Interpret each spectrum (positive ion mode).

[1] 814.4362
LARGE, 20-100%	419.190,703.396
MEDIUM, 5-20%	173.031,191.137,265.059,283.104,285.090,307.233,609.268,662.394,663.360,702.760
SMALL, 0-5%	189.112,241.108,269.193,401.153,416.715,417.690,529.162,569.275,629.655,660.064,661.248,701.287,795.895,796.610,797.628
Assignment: Composition C51H60NO8+; not identified further. A better scan would help confirm this. tR 7.0 min.
Peak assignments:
663.360: C42H49NO6+•
609.268: C41H37O5+
419.190: C29H25NO2+•
173.031: C3H9O8+

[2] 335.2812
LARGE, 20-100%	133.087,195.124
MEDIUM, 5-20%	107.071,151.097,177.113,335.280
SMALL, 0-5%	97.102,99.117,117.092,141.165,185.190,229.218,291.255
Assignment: Tentatively 2-[2-[2-(2-decoxyethoxy)ethoxy]ethoxy]ethanol, CCCCCCCCCCOCCOCCOCCOCCO or a related isomer (C18H38O5, [M+H]+). Class: Organooxygen compounds. tR 6.5 min.
Peak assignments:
335.280: C18H39O5+ precursor
195.124: C8H19O5+
151.097: C6H15O4+
141.165: C10H21+
107.071: C4H11O3+
Possible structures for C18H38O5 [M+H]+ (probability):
63% 2-[2-[2-(2-decoxyethoxy)ethoxy]ethoxy]ethanol, CCCCCCCCCCOCCOCCOCCOCCO
5% 2-[2-[2-[2-(8-methylnonoxy)ethoxy]ethoxy]ethoxy]ethanol, CC(C)CCCCCCCOCCOCCOCCOCCO
32% other

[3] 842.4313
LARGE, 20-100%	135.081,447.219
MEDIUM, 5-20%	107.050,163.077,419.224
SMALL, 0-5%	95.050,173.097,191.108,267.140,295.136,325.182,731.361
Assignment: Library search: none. Formula: undetermined. By mass alone: 135.081 C9H11O+, 107.050 C7H7O+. tR 6.9 min.

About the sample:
Sample origin: Homo sapiens
Mass spectrometer: LTQ Orbitrap Velos
Study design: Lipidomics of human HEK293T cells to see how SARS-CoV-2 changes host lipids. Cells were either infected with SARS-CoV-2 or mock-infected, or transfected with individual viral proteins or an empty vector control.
Material: cells
Time: 48 h
Strain: HEK293T
Treatment: viral protein NSP7 plasmid
Dataset: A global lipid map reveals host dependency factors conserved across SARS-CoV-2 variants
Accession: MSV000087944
